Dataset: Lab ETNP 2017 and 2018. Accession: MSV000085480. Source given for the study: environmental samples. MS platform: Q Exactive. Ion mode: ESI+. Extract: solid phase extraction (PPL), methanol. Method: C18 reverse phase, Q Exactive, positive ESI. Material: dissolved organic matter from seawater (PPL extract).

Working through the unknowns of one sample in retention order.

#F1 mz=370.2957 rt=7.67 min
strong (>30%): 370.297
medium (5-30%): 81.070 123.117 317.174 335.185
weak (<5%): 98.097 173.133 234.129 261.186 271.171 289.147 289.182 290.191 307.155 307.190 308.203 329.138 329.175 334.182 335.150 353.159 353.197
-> Ion formula C21H40NO4+; adduct and structure open.

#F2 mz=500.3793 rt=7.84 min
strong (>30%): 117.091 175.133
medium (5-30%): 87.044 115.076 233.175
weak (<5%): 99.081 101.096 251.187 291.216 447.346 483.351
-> Likely PPG (8), CC(O)COC(C)COC(C)COC(C)COC(C)COC(C)COC(C)COC(C)CO (C24H50O9, [M+NH4]+). Likely class: Organooxygen compounds.
Peak formulas, by exact mass: 233.175 C12H25O4+; 175.133 C9H19O3+; 117.091 C6H13O2+; 115.076 C6H11O2+; 101.096 C6H13O+; 99.081 C6H11O+; 87.044 C4H7O2+
Structure candidates for C24H50O9 [M+NH4]+, most likely first: PPG (8), CC(O)COC(C)COC(C)COC(C)COC(C)COC(C)COC(C)COC(C)CO, p=76%; OCCCOCCCOCCCOCCCOCCCOCCCOCCCOCCCO, p=5%; CC(O)COC(C)COC(C)COC(C)COCC(C)OCC(C)OCC(C)OCC(C)O, p=4%; not listed, p=15%

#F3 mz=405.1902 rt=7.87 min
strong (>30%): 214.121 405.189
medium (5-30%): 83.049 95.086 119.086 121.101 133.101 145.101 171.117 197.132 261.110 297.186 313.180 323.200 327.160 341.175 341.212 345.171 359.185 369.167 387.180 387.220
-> Likely formula C22H28O7 ([M+H]+, ion C22H29O7+). This scan alone may not settle the call.
Peak formulas, by exact mass: 405.189 C22H29O7+ precursor; 387.180 C22H27O6+; 359.185 C21H27O5+; 345.171 C20H25O5+; 341.175 C21H25O4+; 327.160 C20H23O4+; 313.180 C20H25O3+; 297.186 C20H25O2+; 197.132 C15H17+; 171.117 C13H15+; 145.101 C11H13+; 133.101 C10H13+; 121.101 C9H13+; 119.086 C9H11+; 95.086 C7H11+; 83.049 C5H7O+
